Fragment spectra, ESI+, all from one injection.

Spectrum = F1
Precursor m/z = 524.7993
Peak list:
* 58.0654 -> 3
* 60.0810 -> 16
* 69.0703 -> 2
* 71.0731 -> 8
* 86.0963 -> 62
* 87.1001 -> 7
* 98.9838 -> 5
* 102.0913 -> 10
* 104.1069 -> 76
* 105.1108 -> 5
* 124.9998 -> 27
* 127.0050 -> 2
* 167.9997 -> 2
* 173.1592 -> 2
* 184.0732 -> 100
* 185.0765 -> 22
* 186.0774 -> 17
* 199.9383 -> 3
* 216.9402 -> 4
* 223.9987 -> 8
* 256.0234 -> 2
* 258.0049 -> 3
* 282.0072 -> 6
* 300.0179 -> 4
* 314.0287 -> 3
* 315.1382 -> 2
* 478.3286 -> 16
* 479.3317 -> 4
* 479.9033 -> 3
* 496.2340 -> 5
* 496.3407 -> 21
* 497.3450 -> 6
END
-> Low-mass fragments fit 104.1069 C5H14NO+, 102.0913 C5H12NO+, 86.0963 C5H12N+, 60.0810 C3H10N+. Possible markers: 104.1069 (choline). Retention time: 457 s.

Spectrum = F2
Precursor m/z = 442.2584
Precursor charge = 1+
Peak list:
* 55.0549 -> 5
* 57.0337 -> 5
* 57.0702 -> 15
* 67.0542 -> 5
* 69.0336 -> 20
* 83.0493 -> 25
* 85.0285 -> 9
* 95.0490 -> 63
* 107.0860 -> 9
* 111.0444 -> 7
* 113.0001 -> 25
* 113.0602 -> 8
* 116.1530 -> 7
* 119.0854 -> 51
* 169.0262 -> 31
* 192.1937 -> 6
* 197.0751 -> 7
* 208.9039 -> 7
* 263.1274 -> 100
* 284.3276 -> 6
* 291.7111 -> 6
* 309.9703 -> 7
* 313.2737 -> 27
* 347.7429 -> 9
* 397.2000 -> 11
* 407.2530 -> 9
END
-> Ion formula probably C26H36NO5+. This ion alone may not settle the call. (p = 0.56). Retention time: 462 s.
Peak formulas, by exact mass: m/z 397.2000 C24H29O5+ (loss of C2H7N); m/z 263.1274 C15H19O4+; m/z 119.0854 C9H11+; m/z 113.0602 C6H9O2+; m/z 111.0444 C6H7O2+; m/z 107.0860 C8H11+; m/z 95.0490 C6H7O+; m/z 85.0285 C4H5O2+; m/z 83.0493 C5H7O+; m/z 69.0336 C4H5O+; m/z 67.0542 C5H7+; m/z 57.0702 C4H9+; m/z 57.0337 C3H5O+; m/z 55.0549 C4H7+

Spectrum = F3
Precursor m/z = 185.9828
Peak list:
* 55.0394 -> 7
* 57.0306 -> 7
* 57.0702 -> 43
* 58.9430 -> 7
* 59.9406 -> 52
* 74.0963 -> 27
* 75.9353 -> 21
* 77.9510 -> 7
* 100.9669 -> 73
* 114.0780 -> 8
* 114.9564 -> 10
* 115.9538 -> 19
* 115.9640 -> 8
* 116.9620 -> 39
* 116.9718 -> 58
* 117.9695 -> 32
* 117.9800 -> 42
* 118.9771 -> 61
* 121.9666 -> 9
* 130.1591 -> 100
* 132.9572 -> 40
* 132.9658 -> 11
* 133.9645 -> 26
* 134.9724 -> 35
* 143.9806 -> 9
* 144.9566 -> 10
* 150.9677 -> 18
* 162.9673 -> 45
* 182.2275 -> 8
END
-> Reads as inorganic or metal-containing ion. (p = 0.80). Retention time: 462 s.

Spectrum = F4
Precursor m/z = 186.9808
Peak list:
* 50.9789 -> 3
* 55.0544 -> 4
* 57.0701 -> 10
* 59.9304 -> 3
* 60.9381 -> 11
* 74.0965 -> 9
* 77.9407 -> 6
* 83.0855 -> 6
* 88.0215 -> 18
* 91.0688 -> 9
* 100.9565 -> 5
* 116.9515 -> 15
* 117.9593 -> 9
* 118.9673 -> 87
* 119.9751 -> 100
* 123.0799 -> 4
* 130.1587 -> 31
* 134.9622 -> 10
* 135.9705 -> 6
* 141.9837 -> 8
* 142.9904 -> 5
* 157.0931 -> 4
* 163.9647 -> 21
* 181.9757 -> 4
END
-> Reads as inorganic or metal-containing ion. (p = 0.80). Retention time: 464 s.

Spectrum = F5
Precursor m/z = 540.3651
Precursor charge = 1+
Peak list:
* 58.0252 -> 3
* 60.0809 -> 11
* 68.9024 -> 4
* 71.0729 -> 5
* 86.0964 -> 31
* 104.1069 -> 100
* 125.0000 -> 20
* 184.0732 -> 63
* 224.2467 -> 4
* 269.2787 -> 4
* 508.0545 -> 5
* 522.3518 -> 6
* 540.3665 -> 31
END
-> C26H55NO8P+; most likely C26H54NO8P as [M+H]+. No structure assigned. Class: Glycerophospholipids. (p = 0.95). Retention time: 464 s.
Peak formulas, by exact mass: m/z 540.3665 C26H55NO8P+ precursor; m/z 184.0732 C5H15NO4P+; m/z 125.0000 C2H6O4P+; m/z 104.1069 C5H14NO+; m/z 86.0964 C5H12N+; m/z 60.0809 C3H10N+

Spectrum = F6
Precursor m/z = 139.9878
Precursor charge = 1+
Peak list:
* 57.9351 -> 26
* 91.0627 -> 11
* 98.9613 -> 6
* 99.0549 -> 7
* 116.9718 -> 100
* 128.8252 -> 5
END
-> Reads as inorganic or metal-containing ion. This scan alone may not settle the call. (p = 0.78). Retention time: 465 s.

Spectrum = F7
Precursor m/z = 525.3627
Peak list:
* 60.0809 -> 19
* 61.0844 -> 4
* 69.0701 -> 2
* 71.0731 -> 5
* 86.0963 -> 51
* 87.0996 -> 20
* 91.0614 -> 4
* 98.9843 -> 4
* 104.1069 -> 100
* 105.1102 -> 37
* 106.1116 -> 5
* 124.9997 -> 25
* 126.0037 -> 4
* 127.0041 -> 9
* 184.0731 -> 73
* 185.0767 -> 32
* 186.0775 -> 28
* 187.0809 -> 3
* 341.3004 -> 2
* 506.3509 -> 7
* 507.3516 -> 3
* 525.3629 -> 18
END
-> Low-mass fragments fit 104.1069 C5H14NO+, 86.0963 C5H12N+, 60.0809 C3H10N+. Possible markers: 104.1069 (choline). Retention time: 465 s.

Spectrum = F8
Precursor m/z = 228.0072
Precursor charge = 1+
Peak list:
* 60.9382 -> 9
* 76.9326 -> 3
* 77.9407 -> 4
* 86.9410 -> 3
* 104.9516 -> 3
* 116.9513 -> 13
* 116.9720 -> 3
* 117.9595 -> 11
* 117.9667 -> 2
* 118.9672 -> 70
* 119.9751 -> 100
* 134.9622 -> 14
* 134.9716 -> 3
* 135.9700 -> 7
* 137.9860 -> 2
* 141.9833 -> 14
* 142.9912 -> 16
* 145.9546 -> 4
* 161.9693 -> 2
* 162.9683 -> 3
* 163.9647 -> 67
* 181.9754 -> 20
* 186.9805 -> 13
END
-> Reads as inorganic or metal-containing ion. (p = 0.80). Retention time: 469 s.

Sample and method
Species: Mus musculus
Instrument: Q Exactive
Material: gallbladder
Genotype: Baat knockout
Extract: 70% methanol
Study: BAAT knockout mouse metabolome
